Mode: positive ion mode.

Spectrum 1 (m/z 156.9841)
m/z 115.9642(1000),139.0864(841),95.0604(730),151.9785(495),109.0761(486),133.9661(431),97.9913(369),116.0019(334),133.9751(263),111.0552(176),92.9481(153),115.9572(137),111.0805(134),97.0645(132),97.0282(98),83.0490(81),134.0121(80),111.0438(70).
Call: No annotation. Elutes at 40 s.

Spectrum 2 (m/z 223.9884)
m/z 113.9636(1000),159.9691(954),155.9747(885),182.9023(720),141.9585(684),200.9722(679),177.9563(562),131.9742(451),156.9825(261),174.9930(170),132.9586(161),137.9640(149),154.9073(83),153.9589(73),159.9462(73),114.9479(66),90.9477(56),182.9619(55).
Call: Reads as inorganic or metal-containing ion. Elutes at 34 s.

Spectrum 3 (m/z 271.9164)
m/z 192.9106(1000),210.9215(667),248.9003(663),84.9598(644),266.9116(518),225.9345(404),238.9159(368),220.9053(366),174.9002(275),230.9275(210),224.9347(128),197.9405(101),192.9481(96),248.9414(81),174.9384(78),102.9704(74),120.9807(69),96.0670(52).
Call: Reads as inorganic or metal-containing ion. Elutes at 34 s.

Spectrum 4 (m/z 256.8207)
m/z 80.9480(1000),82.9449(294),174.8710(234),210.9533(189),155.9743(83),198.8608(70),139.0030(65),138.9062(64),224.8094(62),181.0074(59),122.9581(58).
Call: Reads as inorganic or metal-containing ion. Elutes at 40 s.

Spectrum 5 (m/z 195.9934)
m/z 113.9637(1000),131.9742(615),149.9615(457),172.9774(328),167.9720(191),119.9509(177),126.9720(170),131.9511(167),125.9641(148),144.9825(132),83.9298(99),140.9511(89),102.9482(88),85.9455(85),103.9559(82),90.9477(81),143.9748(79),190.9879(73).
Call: Reads as inorganic or metal-containing ion. Elutes at 32 s.

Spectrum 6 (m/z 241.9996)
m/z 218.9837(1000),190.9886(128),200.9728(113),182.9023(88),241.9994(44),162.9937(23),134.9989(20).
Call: Reads as inorganic or metal-containing ion. Elutes at 36 s.

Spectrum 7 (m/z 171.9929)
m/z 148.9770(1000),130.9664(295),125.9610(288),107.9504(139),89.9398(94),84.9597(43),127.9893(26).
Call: Reads as inorganic or metal-containing ion. Elutes at 33 s.

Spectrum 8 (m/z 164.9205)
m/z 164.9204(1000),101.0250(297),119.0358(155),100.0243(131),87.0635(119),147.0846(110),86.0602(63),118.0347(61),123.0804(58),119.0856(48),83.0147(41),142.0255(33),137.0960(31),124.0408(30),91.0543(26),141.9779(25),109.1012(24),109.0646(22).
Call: Unassigned. Elutes at 39 s.

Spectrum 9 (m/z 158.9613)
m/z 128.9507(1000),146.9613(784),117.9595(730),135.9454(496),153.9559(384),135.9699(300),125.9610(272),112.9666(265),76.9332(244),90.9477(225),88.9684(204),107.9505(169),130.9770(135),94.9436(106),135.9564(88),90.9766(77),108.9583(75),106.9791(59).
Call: Reads as inorganic or metal-containing ion. Elutes at 33 s.

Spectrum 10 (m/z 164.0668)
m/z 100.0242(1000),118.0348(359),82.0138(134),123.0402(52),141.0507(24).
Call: Likely magnesium adduct ion: MgC6H10N3O+. Elutes at 34 s.

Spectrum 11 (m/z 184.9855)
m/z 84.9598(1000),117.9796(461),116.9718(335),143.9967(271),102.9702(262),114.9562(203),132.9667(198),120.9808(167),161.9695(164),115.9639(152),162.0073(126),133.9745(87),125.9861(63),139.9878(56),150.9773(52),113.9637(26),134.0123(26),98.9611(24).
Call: Reads as inorganic or metal-containing ion. Elutes at 35 s.

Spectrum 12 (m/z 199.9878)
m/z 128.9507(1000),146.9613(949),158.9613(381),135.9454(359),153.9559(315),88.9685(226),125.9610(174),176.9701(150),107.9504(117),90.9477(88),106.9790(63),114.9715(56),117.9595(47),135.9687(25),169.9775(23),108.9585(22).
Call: Reads as inorganic or metal-containing ion. Elutes at 33 s.

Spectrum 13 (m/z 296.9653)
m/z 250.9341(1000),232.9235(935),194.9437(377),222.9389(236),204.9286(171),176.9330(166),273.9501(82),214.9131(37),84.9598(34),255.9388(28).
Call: Reads as inorganic or metal-containing ion. Elutes at 35 s.

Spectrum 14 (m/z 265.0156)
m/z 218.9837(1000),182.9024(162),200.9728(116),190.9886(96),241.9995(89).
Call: Reads as metal adduct ion. Elutes at 36 s.

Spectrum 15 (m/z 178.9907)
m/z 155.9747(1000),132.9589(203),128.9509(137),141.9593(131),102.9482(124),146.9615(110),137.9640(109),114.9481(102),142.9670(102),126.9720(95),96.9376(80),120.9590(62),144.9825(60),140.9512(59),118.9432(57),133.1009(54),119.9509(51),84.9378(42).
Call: Reads as inorganic or metal-containing ion. Elutes at 34 s.

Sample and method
Source given for the study: environmental samples
Instrument: Q Exactive
Study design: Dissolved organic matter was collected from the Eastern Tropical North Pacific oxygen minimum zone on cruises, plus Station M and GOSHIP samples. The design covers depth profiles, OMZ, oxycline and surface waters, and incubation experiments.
Extract: solid phase extraction (PPL), methanol
Setting: oxycline
Method: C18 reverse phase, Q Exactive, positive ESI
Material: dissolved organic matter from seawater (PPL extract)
Dataset: Lab ETNP 2017 and 2018
Keywords: DOM, marine metabolomes
